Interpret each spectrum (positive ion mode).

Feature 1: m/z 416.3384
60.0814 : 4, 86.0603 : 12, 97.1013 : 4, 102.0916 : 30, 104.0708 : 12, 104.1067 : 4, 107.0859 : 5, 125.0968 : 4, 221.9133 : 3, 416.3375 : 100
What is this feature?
Tentative composition C23H46NO5+. A better scan would help confirm this. (p = 0.73). Retention time: 4.0 min.
Peak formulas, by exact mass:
  416.3375 precursor
  125.0968 C8H13O+
  107.0859 C8H11+
  104.1067 C5H14NO+
  104.0708 C4H10NO2+
  102.0916 C5H12NO+
  97.1013 C7H13+
  86.0603 C4H8NO+
  60.0814 C3H10N+

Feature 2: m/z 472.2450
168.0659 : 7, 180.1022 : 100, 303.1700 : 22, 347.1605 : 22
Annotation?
Low-mass fragments fit 168.0659 C8H10NO3+. Formula candidates: C25H34N3O6+, score 0.11. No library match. Retention time: 3.8 min.

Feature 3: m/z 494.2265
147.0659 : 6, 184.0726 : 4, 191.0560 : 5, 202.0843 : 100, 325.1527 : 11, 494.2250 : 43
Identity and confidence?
Formula candidates: C25H33N3NaO6+, score 0.18. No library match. Retention time: 3.8 min.

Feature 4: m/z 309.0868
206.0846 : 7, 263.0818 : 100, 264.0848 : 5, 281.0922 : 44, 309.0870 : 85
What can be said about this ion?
Likely Flazin, O=C(O)c1cc2c([nH]c3ccccc32)c(-c2ccc(CO)o2)n1 (C17H12N2O4, [M+H]+). (p = 0.75). Retention time: 3.8 min.
Chance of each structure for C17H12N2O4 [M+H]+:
  Flazin, O=C(O)c1cc2c([nH]c3ccccc32)c(-c2ccc(CO)o2)n1: 0.75
  something else: 0.25
Peak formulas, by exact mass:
  309.0870 precursor
  281.0922 C16H13N2O3+ (loss of CO)
  263.0818 C16H11N2O2+ (loss of CH2O2)

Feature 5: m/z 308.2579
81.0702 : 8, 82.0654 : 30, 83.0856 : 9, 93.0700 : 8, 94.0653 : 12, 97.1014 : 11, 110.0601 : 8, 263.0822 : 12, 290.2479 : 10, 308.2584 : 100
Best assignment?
Ion formula C19H34NO2+; adduct and structure open. A better scan would help confirm this. (p = 0.91). Retention time: 3.9 min.
Chance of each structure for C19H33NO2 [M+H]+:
  CCC=C(C)C(O)CC(C)C=C1CN2CCCC2C(C)(O)C1: 0.13
  3-methyl-4-tridecyl-1H-pyrrole-2-carboxylic acid, CCCCCCCCCCCCCc1c[nH]c(C(=O)O)c1C: 0.07
  COC(C(C)C(C)C(O)C1=CCC(C)C=C1)C1CCCN1C: 0.06
  something else: 0.74
Peak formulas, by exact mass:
  308.2584 precursor
  290.2479 C19H32NO+ (loss of H2O)
  110.0601 C6H8NO+ (loss of C13H26O)
  97.1014 C7H13+
  94.0653 C6H8N+
  93.0700 C7H9+
  83.0856 C6H11+
  82.0654 C5H8N+
  81.0702 C6H9+

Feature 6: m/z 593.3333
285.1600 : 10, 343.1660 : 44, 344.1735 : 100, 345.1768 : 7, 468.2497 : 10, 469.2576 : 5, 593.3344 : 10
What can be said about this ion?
Likely formula C33H44N4O6 ([M+H]+, ion C33H45N4O6+). Likely class: Tetrapyrroles and derivatives. (p = 0.74). Retention time: 3.8 min.
Chance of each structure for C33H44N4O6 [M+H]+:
  CCC1=C(C)C(Cc2[nH]c(C=C3N=C(CC4NC(=O)C(C)C4CC)C(C)=C3CCC(=O)O)c(CCC(=O)O)c2C)NC1=O (in silico): 0.16
  something else: 0.84
Peak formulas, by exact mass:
  593.3344 precursor
  468.2497 C26H34N3O5+ (loss of C7H11NO)
  344.1735 C19H24N2O4+•
  343.1660 C19H23N2O4+
  285.1600 C17H21N2O2+

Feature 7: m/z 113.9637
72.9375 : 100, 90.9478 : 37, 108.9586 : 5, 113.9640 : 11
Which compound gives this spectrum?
Probably not a sample metabolite as such: iron adduct ion, FeC2H4NO+. (p = 0.96). Retention time: 3.9 min.

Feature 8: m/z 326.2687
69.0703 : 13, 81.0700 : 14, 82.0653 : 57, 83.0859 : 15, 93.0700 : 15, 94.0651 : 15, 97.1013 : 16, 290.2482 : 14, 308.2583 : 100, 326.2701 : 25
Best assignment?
Tentatively the lipid SPB 19:3;O3 (C19H35NO3, [M+H]+). (p = 0.74). Retention time: 3.9 min.
Peak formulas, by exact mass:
  326.2701 precursor
  308.2583 C19H34NO2+ (loss of H2O)
  290.2482 C19H32NO+ (loss of 2 H2O)
  97.1013 C7H13+
  94.0651 C6H8N+
  93.0700 C7H9+
  83.0859 C6H11+
  82.0653 C5H8N+
  81.0700 C6H9+
  69.0703 C5H9+

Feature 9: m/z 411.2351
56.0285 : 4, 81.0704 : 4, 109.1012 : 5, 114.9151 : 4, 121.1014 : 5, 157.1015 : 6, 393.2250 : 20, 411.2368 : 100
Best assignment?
Tentative composition C20H36NaO7+. (p = 0.73). Retention time: 3.9 min.
Peak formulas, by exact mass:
  411.2368 precursor
  393.2250 C20H34NaO6+ (loss of H2O)
  157.1015 C12H13+
  121.1014 C9H13+
  109.1012 C8H13+
  81.0704 C6H9+

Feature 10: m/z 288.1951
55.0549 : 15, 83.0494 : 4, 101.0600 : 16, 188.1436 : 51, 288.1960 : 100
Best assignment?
Low-mass fragments fit 101.0600 C5H9O2+, 83.0494 C5H7O+, 55.0549 C4H7+. Formula candidates: C18H26NO2+, score 0.48. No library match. Retention time: 3.9 min.

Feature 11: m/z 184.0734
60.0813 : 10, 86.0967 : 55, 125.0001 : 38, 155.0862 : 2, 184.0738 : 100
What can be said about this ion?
Tentatively Phosphocholine, C[N+](C)(C)CCOP(=O)([O-])O (C5H15NO4P, [M]+). (p = 0.63). Retention time: 3.8 min.
Chance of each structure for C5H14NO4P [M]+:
  Phosphocholine, C[N+](C)(C)CCOP(=O)([O-])O: 0.63
  something else: 0.37
Peak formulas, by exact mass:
  184.0738 precursor
  125.0001 C2H6O4P+ (loss of C3H9N)
  86.0967 C5H12N+ (loss of H3PO4)
  60.0813 C3H10N+ (loss of C2H5O4P)

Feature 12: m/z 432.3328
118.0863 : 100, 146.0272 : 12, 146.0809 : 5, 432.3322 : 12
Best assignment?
Low-mass fragments fit 146.0809 C6H12NO3+, 118.0863 C5H12NO2+. Formula candidates: C23H46NO6+, score 0.32. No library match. Retention time: 4.0 min.

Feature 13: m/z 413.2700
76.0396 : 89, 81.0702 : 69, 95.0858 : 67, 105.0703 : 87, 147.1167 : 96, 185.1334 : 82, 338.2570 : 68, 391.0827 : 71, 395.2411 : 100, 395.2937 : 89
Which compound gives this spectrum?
Tentative composition C26H37O4+. A better scan would help confirm this. Retention time: 4.0 min.

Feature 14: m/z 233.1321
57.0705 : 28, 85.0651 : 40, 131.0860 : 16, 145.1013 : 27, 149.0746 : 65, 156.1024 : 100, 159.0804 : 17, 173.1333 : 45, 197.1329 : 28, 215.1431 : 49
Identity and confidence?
Likely formula C10H20N2O2S ([M+H]+, ion C10H21N2O2S+). Likely class: Carboxylic acids and derivatives. A better scan would help confirm this. (p = 0.93). Retention time: 3.8 min.
Chance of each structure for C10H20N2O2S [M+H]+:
  CCC(C)C(=O)NCCC(=O)NCCS (in silico): 0.14
  something else: 0.86
Peak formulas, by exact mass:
  156.1024 C8H14NO2+ (loss of C2H7NS)
  149.0746 C5H13N2OS+ (loss of C5H8O)
  131.0860 C10H11+ (loss of H10N2O2S)
  85.0651 C5H9O+ (loss of C5H12N2OS)
  57.0705 C4H9+ (loss of C6H12N2O2S)

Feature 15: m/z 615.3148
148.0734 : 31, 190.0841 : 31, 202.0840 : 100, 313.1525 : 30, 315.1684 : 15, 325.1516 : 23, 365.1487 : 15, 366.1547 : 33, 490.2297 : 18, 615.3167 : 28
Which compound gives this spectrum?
Tentatively Urobilinogen, CCC1=C(C)C(Cc2[nH]c(Cc3[nH]c(CC4NC(=O)C(C)=C4CC)c(C)c3CCC(=O)O)c(CCC(=O)O)c2C)NC1=O (C33H44N4O6, [M+Na]+). Likely class: Tetrapyrroles and derivatives. (p = 0.63). Retention time: 3.8 min.
Chance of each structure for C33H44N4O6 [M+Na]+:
  Urobilinogen, CCC1=C(C)C(Cc2[nH]c(Cc3[nH]c(CC4NC(=O)C(C)=C4CC)c(C)c3CCC(=O)O)c(CCC(=O)O)c2C)NC1=O: 0.63
  CCC1=C(C)C(Cc2[nH]c(Cc3[nH]c(CC4NC(=O)C(CC)=C4C)c(C)c3CCC(=O)O)c(CCC(=O)O)c2C)NC1=O: 0.04
  something else: 0.33
Peak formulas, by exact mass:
  615.3167 precursor
  315.1684 C16H24N2NaO3+
  313.1525 C16H22N2NaO3+
  202.0840 C10H13NNaO2+
  190.0841 C9H13NNaO2+
  148.0734 C7H11NNaO+

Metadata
Sample origin: Mus musculus
MS platform: Q Exactive
Sample metadata: treatment: heat-killed Mycobacterium vaccae immunization (vs vehicle); time: day 62; setting: chronic disruption of rhythms; method: C18 reverse phase, positive mode, Q Exactive; social defeat: SD; strain: C57BL/6N; material: feces; latitude and longitude as deposited: 40.10 N, 107.25 W
Study: ONR Primary - Stool
Accession: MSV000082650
